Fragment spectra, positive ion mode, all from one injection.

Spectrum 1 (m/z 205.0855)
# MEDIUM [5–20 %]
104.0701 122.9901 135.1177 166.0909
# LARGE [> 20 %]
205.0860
Tentative composition C12H13O3+. A better scan would help confirm this. Retention 775 s.

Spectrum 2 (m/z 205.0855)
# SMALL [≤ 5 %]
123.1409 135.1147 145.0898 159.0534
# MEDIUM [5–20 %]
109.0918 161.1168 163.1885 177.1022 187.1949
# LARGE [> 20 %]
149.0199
Tentative composition C12H13O3+. A better scan would help confirm this. Some main peaks are unassigned, so the spectrum may be mixed. Retention 775 s.

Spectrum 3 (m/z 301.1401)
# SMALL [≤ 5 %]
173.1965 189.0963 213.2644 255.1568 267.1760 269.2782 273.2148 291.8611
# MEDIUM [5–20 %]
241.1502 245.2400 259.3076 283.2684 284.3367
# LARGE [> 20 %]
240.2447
The ion is C16H22NaO4+. Another ion of the same compound would help confirm this. Retention 786 s.

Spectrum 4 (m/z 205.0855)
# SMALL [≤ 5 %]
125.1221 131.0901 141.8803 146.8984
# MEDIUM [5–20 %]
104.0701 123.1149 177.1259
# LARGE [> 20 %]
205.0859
Tentative composition C12H13O3+. A better scan would help confirm this. Retention 786 s.

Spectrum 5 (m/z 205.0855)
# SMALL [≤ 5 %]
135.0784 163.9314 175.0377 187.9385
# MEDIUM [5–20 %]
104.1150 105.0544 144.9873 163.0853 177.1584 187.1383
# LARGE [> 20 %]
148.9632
Tentative composition C12H13O3+. A better scan would help confirm this. Some main peaks are unassigned, so the spectrum may be mixed. Retention 786 s.

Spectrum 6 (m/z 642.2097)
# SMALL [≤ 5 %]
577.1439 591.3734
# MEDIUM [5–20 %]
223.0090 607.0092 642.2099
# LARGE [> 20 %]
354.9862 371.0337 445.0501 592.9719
Reads as siloxane background ion. A better scan would help confirm this. Confidence 0.93. Retention 789 s.

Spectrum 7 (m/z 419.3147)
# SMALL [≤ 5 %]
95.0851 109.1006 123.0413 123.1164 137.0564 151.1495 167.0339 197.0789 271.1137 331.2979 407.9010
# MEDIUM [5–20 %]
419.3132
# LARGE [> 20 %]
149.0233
Tentatively Diisononyl phthalate, CC(C)CCCCCCOC(=O)c1ccccc1C(=O)OCCCCCCC(C)C or a related isomer (C26H42O4, [M+H]+). Confidence 0.50. Retention 791 s.
Candidates for C26H42O4 [M+H]+, with the chance of each: Diisononyl phthalate, CC(C)CCCCCCOC(=O)c1ccccc1C(=O)OCCCCCCC(C)C 50% | 2-(16-methylheptadecoxycarbonyl)benzoic acid, CC(C)CCCCCCCCCCCCCCCOC(=O)c1ccccc1C(=O)O 5% | Octyl decyl phthalate, CCCCCCCCCCOC(=O)c1ccccc1C(=O)OCCCCCCCC 3% | something else 42%
Peak formulas, by exact mass: 123.1164 = C9H15+ | 149.0233 = C8H5O3+ | 419.3132 = C26H43O4+ precursor

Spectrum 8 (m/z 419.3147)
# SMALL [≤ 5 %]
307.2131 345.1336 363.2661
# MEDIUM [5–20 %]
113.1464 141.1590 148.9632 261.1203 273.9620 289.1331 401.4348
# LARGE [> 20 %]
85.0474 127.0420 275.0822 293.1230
The ion is C26H43O4+. A better scan would help confirm this. Some main peaks are unassigned, so the spectrum may be mixed. Retention 792 s.

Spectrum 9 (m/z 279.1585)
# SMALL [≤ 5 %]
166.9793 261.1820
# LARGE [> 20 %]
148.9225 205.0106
Tentative composition C16H23O4+. Some main peaks are unassigned, so the spectrum may be mixed. Retention 797 s.

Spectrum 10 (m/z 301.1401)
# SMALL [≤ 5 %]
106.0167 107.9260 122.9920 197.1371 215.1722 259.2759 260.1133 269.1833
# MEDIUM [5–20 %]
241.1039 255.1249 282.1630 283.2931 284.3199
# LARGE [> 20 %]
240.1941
The ion is C16H22NaO4+. Another ion of the same compound would help confirm this. Retention 798 s.

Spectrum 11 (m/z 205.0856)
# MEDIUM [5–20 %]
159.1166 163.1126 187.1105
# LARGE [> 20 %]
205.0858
Tentative composition C12H13O3+. A better scan would help confirm this. Retention 798 s.

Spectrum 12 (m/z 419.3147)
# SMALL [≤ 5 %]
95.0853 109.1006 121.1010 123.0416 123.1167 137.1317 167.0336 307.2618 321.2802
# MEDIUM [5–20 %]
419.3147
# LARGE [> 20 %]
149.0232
Tentatively Diisononyl phthalate, CC(C)CCCCCCOC(=O)c1ccccc1C(=O)OCCCCCCC(C)C or a related isomer (C26H42O4, [M+H]+). Confidence 0.50. Retention 800 s.
Candidates for C26H42O4 [M+H]+, with the chance of each: Diisononyl phthalate, CC(C)CCCCCCOC(=O)c1ccccc1C(=O)OCCCCCCC(C)C 50% | 2-(16-methylheptadecoxycarbonyl)benzoic acid, CC(C)CCCCCCCCCCCCCCCOC(=O)c1ccccc1C(=O)O 5% | Octyl decyl phthalate, CCCCCCCCCCOC(=O)c1ccccc1C(=O)OCCCCCCCC 3% | something else 42%
Peak formulas, by exact mass: 123.1167 = C9H15+ | 149.0232 = C8H5O3+ | 419.3147 = C26H43O4+ precursor

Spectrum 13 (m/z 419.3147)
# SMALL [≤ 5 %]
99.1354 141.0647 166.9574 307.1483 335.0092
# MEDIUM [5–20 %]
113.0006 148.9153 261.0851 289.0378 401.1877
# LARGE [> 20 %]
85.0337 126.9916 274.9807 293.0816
The ion is C26H43O4+. A better scan would help confirm this. Some main peaks are unassigned, so the spectrum may be mixed. Retention 801 s.

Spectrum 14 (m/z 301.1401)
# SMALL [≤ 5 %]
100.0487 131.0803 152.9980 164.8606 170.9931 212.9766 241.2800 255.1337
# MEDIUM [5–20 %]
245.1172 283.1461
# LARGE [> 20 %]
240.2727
The ion is C16H22NaO4+. Another ion of the same compound would help confirm this. Retention 806 s.

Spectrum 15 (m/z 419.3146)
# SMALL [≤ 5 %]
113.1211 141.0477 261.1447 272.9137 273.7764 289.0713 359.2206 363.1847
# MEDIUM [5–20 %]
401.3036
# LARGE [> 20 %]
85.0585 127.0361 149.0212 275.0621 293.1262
The ion is C26H43O4+. A better scan would help confirm this. Some main peaks are unassigned, so the spectrum may be mixed. Retention 810 s.

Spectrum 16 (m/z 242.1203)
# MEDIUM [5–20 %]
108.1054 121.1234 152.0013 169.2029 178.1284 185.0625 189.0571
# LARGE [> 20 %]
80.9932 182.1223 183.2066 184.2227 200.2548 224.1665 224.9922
Tentative composition C12H20NO2S+. A better scan would help confirm this. Some main peaks are unassigned, so the spectrum may be mixed. Retention 811 s.

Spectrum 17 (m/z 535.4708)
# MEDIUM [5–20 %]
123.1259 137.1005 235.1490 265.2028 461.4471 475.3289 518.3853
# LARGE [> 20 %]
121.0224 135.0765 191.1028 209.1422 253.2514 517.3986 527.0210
The ion is C34H63O4+. A better scan would help confirm this. Some main peaks are unassigned, so the spectrum may be mixed. Retention 813 s.

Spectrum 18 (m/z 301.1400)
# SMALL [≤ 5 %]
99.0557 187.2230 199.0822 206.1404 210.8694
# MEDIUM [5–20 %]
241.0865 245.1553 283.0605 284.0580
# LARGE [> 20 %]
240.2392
The ion is C16H22NaO4+. Another ion of the same compound would help confirm this. Retention 818 s.

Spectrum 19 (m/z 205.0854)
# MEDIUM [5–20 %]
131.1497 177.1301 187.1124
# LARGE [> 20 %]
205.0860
Tentative composition C12H13O3+. Retention 818 s.

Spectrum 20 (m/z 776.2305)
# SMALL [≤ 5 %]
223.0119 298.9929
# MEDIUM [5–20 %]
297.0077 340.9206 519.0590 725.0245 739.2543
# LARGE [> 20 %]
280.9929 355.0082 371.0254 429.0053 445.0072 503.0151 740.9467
Reads as siloxane background ion. A better scan would help confirm this. Confidence 0.93. Retention 822 s.

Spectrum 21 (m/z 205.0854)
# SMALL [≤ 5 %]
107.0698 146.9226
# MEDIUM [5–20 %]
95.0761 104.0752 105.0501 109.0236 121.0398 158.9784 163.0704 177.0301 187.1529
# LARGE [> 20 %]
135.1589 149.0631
Tentative composition C12H13O3+. A better scan would help confirm this. Some main peaks are unassigned, so the spectrum may be mixed. Retention 830 s.

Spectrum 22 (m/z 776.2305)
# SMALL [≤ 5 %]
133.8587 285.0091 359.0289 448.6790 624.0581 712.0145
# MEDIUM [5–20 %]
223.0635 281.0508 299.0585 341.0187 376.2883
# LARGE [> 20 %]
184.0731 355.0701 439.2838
Reads as siloxane background ion. A better scan would help confirm this. Confidence 0.93. Retention 830 s.

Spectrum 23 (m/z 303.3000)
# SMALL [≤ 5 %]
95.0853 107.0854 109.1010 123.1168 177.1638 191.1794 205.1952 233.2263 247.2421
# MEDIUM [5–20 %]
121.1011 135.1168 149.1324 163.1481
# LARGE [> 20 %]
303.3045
By mass alone: 95.0853 C7H11+. Formula candidates: C17H39N2O2+ (70% of fragment height). Retention 832 s.

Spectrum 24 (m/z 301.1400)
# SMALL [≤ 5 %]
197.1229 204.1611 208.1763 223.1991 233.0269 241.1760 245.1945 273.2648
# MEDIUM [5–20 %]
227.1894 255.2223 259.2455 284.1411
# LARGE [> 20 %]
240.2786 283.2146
Tentative composition C16H22NaO4+. A better scan would help confirm this. Retention 838 s.

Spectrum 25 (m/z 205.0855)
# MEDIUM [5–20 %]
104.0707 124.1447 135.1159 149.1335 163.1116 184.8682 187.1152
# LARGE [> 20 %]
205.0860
The ion is C12H13O3+. A better scan would help confirm this. Retention 838 s.

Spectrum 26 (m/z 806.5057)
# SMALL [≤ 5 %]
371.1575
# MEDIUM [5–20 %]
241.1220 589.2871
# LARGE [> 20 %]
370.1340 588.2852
Ion C48H69N3NaO6+, likely [M+Na]+ of C48H69N3O6; structure open. A better scan would help confirm this. Confidence 0.75. Retention 845 s.
Candidates for C48H69N3O6 [M+Na]+, with the chance of each: Irganox 3114, CC(C)(C)c1cc(Cn2c(=O)n(Cc3cc(C(C)(C)C)c(O)c(C(C)(C)C)c3)c(=O)n(Cc3cc(C(C)(C)C)c(O)c(C(C)(C)C)c3)c2=O)cc(C(C)(C)C)c1O 30% | something else 70%
Peak formulas, by exact mass: 241.1220 = C16H17O2+ | 370.1340 = C26H16N3+

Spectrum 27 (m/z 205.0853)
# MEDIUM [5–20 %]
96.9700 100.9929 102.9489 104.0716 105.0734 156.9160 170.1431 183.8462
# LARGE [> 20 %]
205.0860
Tentative composition C12H13O3+. A better scan would help confirm this. Retention 848 s.

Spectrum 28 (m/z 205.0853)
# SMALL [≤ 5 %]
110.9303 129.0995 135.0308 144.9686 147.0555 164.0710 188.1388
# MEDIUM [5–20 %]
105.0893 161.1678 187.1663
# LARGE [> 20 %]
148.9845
The ion is C12H13O3+. A better scan would help confirm this. Some main peaks are unassigned, so the spectrum may be mixed. Retention 848 s.

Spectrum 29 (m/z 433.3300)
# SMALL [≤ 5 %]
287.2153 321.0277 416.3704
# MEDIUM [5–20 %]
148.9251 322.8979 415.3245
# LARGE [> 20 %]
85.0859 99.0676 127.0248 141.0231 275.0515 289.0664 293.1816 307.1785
The ion is C27H45O4+. A better scan would help confirm this. Some main peaks are unassigned, so the spectrum may be mixed. Retention 858 s.

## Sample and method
MS platform: LTQ Velos ETD
Method: LC-MS/MS lipidomics, positive mode
Run type: pooled QC
Project: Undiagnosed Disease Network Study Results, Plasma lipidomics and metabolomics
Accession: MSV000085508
